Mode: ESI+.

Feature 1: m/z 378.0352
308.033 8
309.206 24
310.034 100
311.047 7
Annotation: Likely inorganic or metal-containing ion. A better scan would help confirm this. Confidence 0.78. Observed at 39.8 min. Collision energy 35.

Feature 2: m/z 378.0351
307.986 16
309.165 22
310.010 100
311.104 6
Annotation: Likely inorganic or metal-containing ion. A better scan would help confirm this. Confidence 0.78. Observed at 39.6 min. Collision energy 35.

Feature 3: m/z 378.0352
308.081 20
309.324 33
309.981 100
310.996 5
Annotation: Likely inorganic or metal-containing ion. A better scan would help confirm this. Confidence 0.78. Observed at 39.5 min. Collision energy 35.

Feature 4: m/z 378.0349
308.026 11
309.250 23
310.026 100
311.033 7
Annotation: Likely inorganic or metal-containing ion. A better scan would help confirm this. Confidence 0.78. Observed at 39.7 min. Collision energy 35.

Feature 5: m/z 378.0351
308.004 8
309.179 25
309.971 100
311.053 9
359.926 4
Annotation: Likely inorganic or metal-containing ion. A better scan would help confirm this. Confidence 0.78. Observed at 39.8 min. Collision energy 35.

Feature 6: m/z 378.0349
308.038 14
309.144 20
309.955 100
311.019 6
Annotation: Likely inorganic or metal-containing ion. A better scan would help confirm this. Confidence 0.78. Observed at 39.5 min. Collision energy 35.

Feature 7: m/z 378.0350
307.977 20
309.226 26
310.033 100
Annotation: Likely inorganic or metal-containing ion. A better scan would help confirm this. Confidence 0.78. Observed at 39.9 min. Collision energy 35.

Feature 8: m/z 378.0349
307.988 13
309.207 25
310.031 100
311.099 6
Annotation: Likely inorganic or metal-containing ion. A better scan would help confirm this. Confidence 0.78. Observed at 39.8 min. Collision energy 35.

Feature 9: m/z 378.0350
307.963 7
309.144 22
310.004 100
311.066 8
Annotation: Likely inorganic or metal-containing ion. A better scan would help confirm this. Confidence 0.78. Observed at 39.5 min. Collision energy 35.

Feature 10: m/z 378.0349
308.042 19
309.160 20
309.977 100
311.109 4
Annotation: Likely inorganic or metal-containing ion. A better scan would help confirm this. Confidence 0.78. Observed at 39.6 min. Collision energy 35.

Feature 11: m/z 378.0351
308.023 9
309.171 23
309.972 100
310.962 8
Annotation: Likely inorganic or metal-containing ion. Confidence 0.80. Observed at 39.5 min. Collision energy 35.

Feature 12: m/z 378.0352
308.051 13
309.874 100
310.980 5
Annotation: Likely inorganic or metal-containing ion. A better scan would help confirm this. Confidence 0.78. Observed at 39.4 min. Collision energy 35.

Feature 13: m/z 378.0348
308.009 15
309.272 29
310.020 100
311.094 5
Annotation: Likely inorganic or metal-containing ion. A better scan would help confirm this. Confidence 0.78. Observed at 39.6 min. Collision energy 35.

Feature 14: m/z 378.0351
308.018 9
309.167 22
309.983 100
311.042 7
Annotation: Likely inorganic or metal-containing ion. A better scan would help confirm this. Confidence 0.78. Observed at 39.8 min. Collision energy 35.

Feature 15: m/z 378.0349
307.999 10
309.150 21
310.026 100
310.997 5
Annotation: Likely inorganic or metal-containing ion. A better scan would help confirm this. Confidence 0.78. Observed at 39.7 min. Collision energy 35.

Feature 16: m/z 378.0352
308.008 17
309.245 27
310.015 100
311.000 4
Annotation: Likely inorganic or metal-containing ion. A better scan would help confirm this. Confidence 0.78. Observed at 39.4 min. Collision energy 35.

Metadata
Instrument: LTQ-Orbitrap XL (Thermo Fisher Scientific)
Sample metadata: blank or medium control
Study: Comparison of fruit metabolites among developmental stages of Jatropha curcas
